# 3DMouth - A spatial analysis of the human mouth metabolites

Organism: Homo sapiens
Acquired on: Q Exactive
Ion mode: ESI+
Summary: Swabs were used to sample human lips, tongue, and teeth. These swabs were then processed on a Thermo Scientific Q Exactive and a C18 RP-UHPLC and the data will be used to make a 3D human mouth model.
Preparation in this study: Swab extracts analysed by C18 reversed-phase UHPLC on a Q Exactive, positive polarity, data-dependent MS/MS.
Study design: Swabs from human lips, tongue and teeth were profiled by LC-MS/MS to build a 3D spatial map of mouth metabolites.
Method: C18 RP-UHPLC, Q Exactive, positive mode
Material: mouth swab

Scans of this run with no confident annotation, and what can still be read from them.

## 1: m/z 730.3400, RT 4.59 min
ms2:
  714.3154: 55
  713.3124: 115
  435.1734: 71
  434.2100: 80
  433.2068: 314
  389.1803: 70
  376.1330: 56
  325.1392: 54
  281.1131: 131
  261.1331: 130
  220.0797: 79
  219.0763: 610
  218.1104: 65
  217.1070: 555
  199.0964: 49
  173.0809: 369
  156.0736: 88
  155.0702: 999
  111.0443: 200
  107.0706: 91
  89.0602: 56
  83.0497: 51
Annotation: Mass differences fit NH3 to 713.3124. Small ions: 89.0602 C4H9O2+.

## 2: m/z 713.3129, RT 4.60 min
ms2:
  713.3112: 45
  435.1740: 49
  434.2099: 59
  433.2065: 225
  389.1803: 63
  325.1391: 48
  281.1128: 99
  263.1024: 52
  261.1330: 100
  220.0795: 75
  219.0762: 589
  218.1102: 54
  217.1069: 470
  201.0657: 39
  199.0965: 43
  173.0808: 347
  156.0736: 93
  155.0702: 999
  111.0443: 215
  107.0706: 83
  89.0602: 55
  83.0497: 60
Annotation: Small ions: 89.0602 C4H9O2+.

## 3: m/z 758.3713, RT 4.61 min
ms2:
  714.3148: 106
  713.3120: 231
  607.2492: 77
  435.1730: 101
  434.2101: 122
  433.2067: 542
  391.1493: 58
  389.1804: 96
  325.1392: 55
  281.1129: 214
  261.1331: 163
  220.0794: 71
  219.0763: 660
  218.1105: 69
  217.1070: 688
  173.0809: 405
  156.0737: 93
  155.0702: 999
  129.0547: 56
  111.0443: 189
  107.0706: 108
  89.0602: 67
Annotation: Mass differences fit C2H7N to 713.3120. Small ions: 89.0602 C4H9O2+.

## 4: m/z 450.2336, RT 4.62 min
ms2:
  435.2117: 32
  434.2101: 230
  433.2068: 806  # C20H33O10+
  390.1835: 29
  389.1802: 104  # C18H29O9+
  345.1542: 25
  261.1329: 30
  236.0805: 12
  218.1102: 27
  217.1069: 182  # C10H17O5+
  199.0965: 19
  174.0841: 22
  173.0808: 232  # C8H13O4+
  156.0736: 102
  155.0702: 999
  129.0547: 23
  127.0755: 33
  113.0599: 18
  111.0443: 125  # C6H7O2+
  101.0602: 14
  83.0861: 16
  83.0498: 46  # C5H7O+
Annotation: [M+NH4]+ of C20H32O10, probably 1,4,7,14,17,20-hexaoxacyclohexacosane-8,13,21,26-tetrone, O=C1CCCCC(=O)OCCOCCOC(=O)CCCCC(=O)OCCOCCO1. Class: Carboxylic acids and derivatives.
Chance of each structure for C20H32O10 [M+NH4]+: 1,4,7,14,17,20-hexaoxacyclohexacosane-8,13,21,26-tetrone, O=C1CCCCC(=O)OCCOCCOC(=O)CCCCC(=O)OCCOCCO1: 0.74; something else: 0.26

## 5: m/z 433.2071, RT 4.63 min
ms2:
  433.2067: 298  # C20H33O10+ (precursor)
  418.2154: 21
  417.2116: 156
  390.1836: 19
  389.1804: 78  # C18H29O9+
  345.1544: 54  # C16H25O8+
  261.1329: 20
  218.1103: 25
  217.1069: 217  # C10H17O5+
  199.0964: 23
  174.0841: 25
  173.0808: 288  # C8H13O4+
  156.0736: 97
  155.0702: 999
  129.0547: 45  # C6H9O3+
  127.0754: 43  # C7H11O2+
  113.0600: 21
  112.0477: 12
  111.0443: 194  # C6H7O2+
  101.0601: 30
  83.0861: 15
  83.0497: 68  # C5H7O+
Annotation: [M+H]+ of C20H32O10; best candidate, uncertain: 1,4,7,14,17,20-hexaoxacyclohexacosane-8,13,21,26-tetrone, O=C1CCCCC(=O)OCCOCCOC(=O)CCCCC(=O)OCCOCCO1.
Chance of each structure for C20H32O10 [M+H]+: 1,4,7,14,17,20-hexaoxacyclohexacosane-8,13,21,26-tetrone, O=C1CCCCC(=O)OCCOCCOC(=O)CCCCC(=O)OCCOCCO1: 0.67; something else: 0.33

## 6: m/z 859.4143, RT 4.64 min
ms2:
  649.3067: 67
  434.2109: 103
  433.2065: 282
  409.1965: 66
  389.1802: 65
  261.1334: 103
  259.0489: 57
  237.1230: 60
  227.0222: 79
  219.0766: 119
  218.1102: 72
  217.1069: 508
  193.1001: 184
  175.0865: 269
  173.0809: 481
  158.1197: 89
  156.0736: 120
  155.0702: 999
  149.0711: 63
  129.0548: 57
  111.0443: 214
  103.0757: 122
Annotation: Small ions: 158.1197 C8H16NO2+.

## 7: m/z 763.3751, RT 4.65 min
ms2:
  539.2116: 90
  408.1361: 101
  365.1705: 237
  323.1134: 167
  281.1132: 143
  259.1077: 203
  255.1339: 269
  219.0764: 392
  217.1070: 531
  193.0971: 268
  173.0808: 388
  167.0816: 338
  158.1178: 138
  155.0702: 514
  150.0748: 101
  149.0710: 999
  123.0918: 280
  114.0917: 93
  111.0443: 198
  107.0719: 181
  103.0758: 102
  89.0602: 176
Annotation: Small ions: 89.0602 C4H9O2+.

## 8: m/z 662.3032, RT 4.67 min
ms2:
  646.2794: 202
  645.2764: 473  # C31H41N4O11+
  435.1758: 99
  366.1737: 142
  365.1705: 567
  323.1136: 130
  281.1130: 256
  261.1333: 114
  259.1075: 354
  255.1338: 109
  220.0796: 114
  219.0763: 863  # C11H11N2O3+
  218.1105: 102
  217.1069: 731
  193.0971: 527  # C10H13N2O2+
  173.0809: 368
  155.0702: 999
  149.0709: 660  # C8H9N2O+
  114.0917: 97  # C6H12NO+
  111.0444: 278  # C6H7O2+
  107.0706: 208  # C4H11O3+
  89.0602: 128  # C4H9O2+
Annotation: Tentative composition C31H44N5O11+.

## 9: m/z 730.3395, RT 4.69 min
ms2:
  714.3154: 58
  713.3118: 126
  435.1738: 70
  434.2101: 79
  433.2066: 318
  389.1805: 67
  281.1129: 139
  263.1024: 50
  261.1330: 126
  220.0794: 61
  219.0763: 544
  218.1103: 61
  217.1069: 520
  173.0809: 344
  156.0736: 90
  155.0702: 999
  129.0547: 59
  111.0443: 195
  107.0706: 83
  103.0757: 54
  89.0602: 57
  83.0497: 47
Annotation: Mass differences fit NH3 to 713.3118. Small ions: 89.0602 C4H9O2+.

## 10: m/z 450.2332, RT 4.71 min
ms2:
  435.2120: 28
  434.2100: 210
  433.2066: 722  # C20H33O10+
  390.1836: 25
  389.1802: 99  # C18H29O9+
  345.1540: 23
  261.1330: 30
  218.1102: 28
  217.1069: 222  # C10H17O5+
  208.1017: 23
  199.0964: 24
  174.0840: 26
  173.0808: 278  # C8H13O4+
  156.0736: 104
  155.0702: 999
  129.0547: 31
  127.0755: 35
  111.0443: 170  # C6H7O2+
  101.0601: 51  # C5H9O2+
  99.0445: 36
  83.0860: 15
  83.0497: 56  # C5H7O+
Annotation: [M+NH4]+ of C20H32O10, probably 1,4,7,14,17,20-hexaoxacyclohexacosane-8,13,21,26-tetrone, O=C1CCCCC(=O)OCCOCCOC(=O)CCCCC(=O)OCCOCCO1.
Chance of each structure for C20H32O10 [M+NH4]+: 1,4,7,14,17,20-hexaoxacyclohexacosane-8,13,21,26-tetrone, O=C1CCCCC(=O)OCCOCCOC(=O)CCCCC(=O)OCCOCCO1: 0.74; something else: 0.26

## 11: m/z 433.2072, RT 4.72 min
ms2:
  433.2067: 262  # C20H33O10+ (precursor)
  390.1832: 18
  389.1803: 72  # C18H29O9+
  345.1540: 19
  261.1331: 24
  218.1102: 21
  217.1069: 156  # C10H17O5+
  208.1017: 31
  199.0965: 18
  174.0840: 23
  173.0808: 221  # C8H13O4+
  156.0736: 96
  155.0702: 999
  137.0597: 15
  129.0547: 30
  127.0755: 52  # C7H11O2+
  113.0599: 25
  111.0443: 193  # C6H7O2+
  101.0601: 33
  99.0444: 16
  83.0860: 15
  83.0497: 82  # C5H7O+
Annotation: [M+H]+ of C20H32O10; best candidate, uncertain: 1,4,7,14,17,20-hexaoxacyclohexacosane-8,13,21,26-tetrone, O=C1CCCCC(=O)OCCOCCOC(=O)CCCCC(=O)OCCOCCO1.
Chance of each structure for C20H32O10 [M+H]+: 1,4,7,14,17,20-hexaoxacyclohexacosane-8,13,21,26-tetrone, O=C1CCCCC(=O)OCCOCCOC(=O)CCCCC(=O)OCCOCCO1: 0.67; something else: 0.33

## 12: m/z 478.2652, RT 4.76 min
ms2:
  461.2382: 81  # C22H37O10+
  433.2067: 365  # C20H33O10+
  389.1797: 123  # C18H29O9+
  255.0168: 128
  247.0120: 80
  229.0010: 220
  227.0220: 175
  217.1070: 212  # C10H17O5+
  173.0807: 274  # C8H13O4+
  156.0736: 181
  155.0702: 999
  147.1014: 119  # C7H15O3+
  147.0473: 56
  140.0322: 117
  133.0859: 104  # C6H13O3+
  129.0545: 65  # C6H9O3+
  111.0443: 160  # C6H7O2+
  103.0757: 779  # C5H11O2+
  95.0164: 57
  89.0602: 205  # C4H9O2+
  87.0446: 60  # C4H7O2+
  83.0497: 94  # C5H7O+
Annotation: C22H40NO10+; most likely C22H36O10 as [M+NH4]+. No structure assigned. A better scan would help confirm this.

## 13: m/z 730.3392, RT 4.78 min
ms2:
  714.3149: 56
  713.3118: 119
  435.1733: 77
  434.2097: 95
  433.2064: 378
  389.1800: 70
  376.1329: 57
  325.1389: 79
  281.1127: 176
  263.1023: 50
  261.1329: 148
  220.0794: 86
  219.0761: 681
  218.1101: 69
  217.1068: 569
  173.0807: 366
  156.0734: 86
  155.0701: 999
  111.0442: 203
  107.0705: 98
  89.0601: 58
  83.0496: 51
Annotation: Mass differences fit NH3 to 713.3118. Small ions: 89.0601 C4H9O2+.

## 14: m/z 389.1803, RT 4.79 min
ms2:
  389.1804: 340  # C18H29O9+ (precursor)
  345.1543: 42  # C16H25O8+
  261.1336: 44  # C12H21O6+
  219.0765: 32
  218.1101: 21
  217.1070: 175  # C10H17O5+
  199.0965: 23
  174.0845: 38
  173.0808: 323  # C8H13O4+
  167.0338: 73  # C8H7O4+
  156.0735: 111
  155.0702: 999
  149.0704: 17
  149.0233: 789  # C8H5O3+
  129.0548: 66  # C6H9O3+
  127.0754: 52  # C7H11O2+
  113.0598: 28
  112.0476: 17
  111.0443: 181  # C6H7O2+
  101.0601: 35
  83.0861: 35
  83.0497: 87  # C5H7O+
Annotation: [M+H]+ of C18H28O9; best candidate, uncertain: 1,4,7,14,17-pentaoxacyclotricosane-8,13,18,23-tetrone, O=C1CCCCC(=O)OCCOC(=O)CCCCC(=O)OCCOCCO1.
Chance of each structure for C18H28O9 [M+H]+: 1,4,7,14,17-pentaoxacyclotricosane-8,13,18,23-tetrone, O=C1CCCCC(=O)OCCOC(=O)CCCCC(=O)OCCOCCO1: 0.65; something else: 0.35

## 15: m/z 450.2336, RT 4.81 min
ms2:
  435.2119: 36
  434.2099: 238
  433.2067: 800  # C20H33O10+
  390.1834: 28
  389.1803: 108  # C18H29O9+
  345.1542: 24
  261.1331: 31
  218.1103: 24
  217.1069: 182  # C10H17O5+
  199.0964: 24
  174.0842: 25
  173.0808: 235  # C8H13O4+
  156.0736: 94
  155.0702: 999
  129.0547: 29
  127.0754: 34
  113.0601: 14
  111.0443: 126  # C6H7O2+
  101.0601: 26
  83.0861: 15
  83.0497: 46  # C5H7O+
Annotation: [M+NH4]+ of C20H32O10, probably 1,4,7,14,17,20-hexaoxacyclohexacosane-8,13,21,26-tetrone, O=C1CCCCC(=O)OCCOCCOC(=O)CCCCC(=O)OCCOCCO1.
Chance of each structure for C20H32O10 [M+NH4]+: 1,4,7,14,17,20-hexaoxacyclohexacosane-8,13,21,26-tetrone, O=C1CCCCC(=O)OCCOCCOC(=O)CCCCC(=O)OCCOCCO1: 0.74; something else: 0.26

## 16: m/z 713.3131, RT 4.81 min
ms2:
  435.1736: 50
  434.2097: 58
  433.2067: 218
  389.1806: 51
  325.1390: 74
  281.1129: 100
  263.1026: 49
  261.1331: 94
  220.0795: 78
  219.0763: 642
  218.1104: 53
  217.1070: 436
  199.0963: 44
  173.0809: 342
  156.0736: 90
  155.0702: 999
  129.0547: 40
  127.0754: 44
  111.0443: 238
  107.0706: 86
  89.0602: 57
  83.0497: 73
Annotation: Small ions: 89.0602 C4H9O2+.

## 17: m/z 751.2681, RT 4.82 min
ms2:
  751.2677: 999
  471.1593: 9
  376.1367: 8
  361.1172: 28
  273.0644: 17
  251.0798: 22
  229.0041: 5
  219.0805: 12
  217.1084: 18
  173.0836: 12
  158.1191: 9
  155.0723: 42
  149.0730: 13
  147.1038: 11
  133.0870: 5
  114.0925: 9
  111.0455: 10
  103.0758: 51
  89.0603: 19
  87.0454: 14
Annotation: Small ions: 89.0603 C4H9O2+, 87.0454 C4H7O2+.

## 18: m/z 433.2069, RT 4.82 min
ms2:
  433.2067: 312  # C20H33O10+ (precursor)
  390.1832: 19
  389.1803: 84  # C18H29O9+
  345.1544: 25
  261.1331: 24
  218.1103: 20
  217.1069: 151  # C10H17O5+
  199.0965: 22
  174.0841: 22
  173.0808: 217  # C8H13O4+
  156.0736: 101
  155.0702: 999
  137.0594: 12
  129.0547: 28
  127.0754: 43  # C7H11O2+
  113.0599: 21
  112.0476: 11
  111.0443: 157  # C6H7O2+
  101.0601: 22
  89.0238: 11
  83.0861: 16
  83.0497: 62  # C5H7O+
Annotation: [M+H]+ of C20H32O10; best candidate, uncertain: 1,4,7,14,17,20-hexaoxacyclohexacosane-8,13,21,26-tetrone, O=C1CCCCC(=O)OCCOCCOC(=O)CCCCC(=O)OCCOCCO1.
Chance of each structure for C20H32O10 [M+H]+: 1,4,7,14,17,20-hexaoxacyclohexacosane-8,13,21,26-tetrone, O=C1CCCCC(=O)OCCOCCOC(=O)CCCCC(=O)OCCOCCO1: 0.67; something else: 0.33

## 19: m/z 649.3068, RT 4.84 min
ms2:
  649.3054: 102  # C30H49O15+ (precursor)
  605.2794: 27
  433.2062: 22
  389.1798: 28
  261.1327: 19
  218.1100: 31
  217.1066: 264  # C10H17O5+
  199.0962: 28
  174.0839: 22
  173.0806: 227  # C8H13O4+
  156.0733: 94
  155.0700: 999
  137.0596: 14
  129.0545: 46  # C6H9O3+
  127.0753: 52  # C7H11O2+
  113.0597: 22
  112.0475: 11
  111.0442: 164  # C6H7O2+
  101.0600: 23
  89.0237: 15
  83.0860: 17
  83.0496: 76  # C5H7O+
Annotation: Tentative composition C30H49O15+.
Chance of each structure for C30H48O15 [M+H]+: O=C1CCCCC(=O)OCCOCCOC(=O)CCCCC(=O)OCCOCCOC(=O)CCCCC(=O)OCCOCCO1 (in silico): 0.22; something else: 0.78

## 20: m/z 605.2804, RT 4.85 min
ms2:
  605.2799: 108  # C28H45O14+ (precursor)
  561.2543: 14
  433.2069: 15
  389.1802: 43  # C18H29O9+
  345.1542: 18
  261.1330: 17
  218.1103: 45
  217.1069: 386  # C10H17O5+
  199.0963: 32
  174.0841: 39
  173.0808: 384  # C8H13O4+
  156.0735: 100
  155.0701: 999
  129.0547: 63  # C6H9O3+
  127.0754: 51  # C7H11O2+
  113.0599: 24
  112.0476: 13
  111.0443: 187  # C6H7O2+
  101.0601: 35
  89.0238: 16
  83.0861: 22
  83.0497: 80  # C5H7O+
Annotation: C28H45O14+; most likely C28H44O14 as [M+H]+. No structure assigned.

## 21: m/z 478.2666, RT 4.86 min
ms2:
  462.2504: 60
  461.2373: 216  # C22H37O10+
  433.2061: 244  # C20H33O10+
  390.1853: 126
  389.1801: 340  # C18H29O9+
  345.1592: 61
  261.1342: 101  # C12H21O6+
  243.2878: 95
  242.2838: 284  # C16H36N+
  218.1143: 64
  217.1069: 379  # C10H17O5+
  173.0808: 536  # C8H13O4+
  156.0759: 115
  155.0702: 999
  149.0729: 56
  129.0563: 90  # C6H9O3+
  114.0930: 69
  111.0457: 236  # C6H7O2+
  103.0759: 83  # C5H11O2+
  101.0614: 51  # C5H9O2+
  89.0612: 86  # C4H9O2+
  83.0506: 74  # C5H7O+
Annotation: Ion formula C22H40NO10+; adduct and structure open. A better scan would help confirm this.

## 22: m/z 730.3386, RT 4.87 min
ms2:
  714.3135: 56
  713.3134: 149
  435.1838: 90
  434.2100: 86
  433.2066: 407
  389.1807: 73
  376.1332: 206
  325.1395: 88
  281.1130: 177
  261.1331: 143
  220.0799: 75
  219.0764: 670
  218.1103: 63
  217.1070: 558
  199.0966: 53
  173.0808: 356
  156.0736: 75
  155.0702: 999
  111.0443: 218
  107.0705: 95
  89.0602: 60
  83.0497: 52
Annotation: Mass differences fit NH3 to 713.3134. Small ions: 89.0602 C4H9O2+. Formula candidates: C40H48N3O10+ (score 0.50, explains 97%).
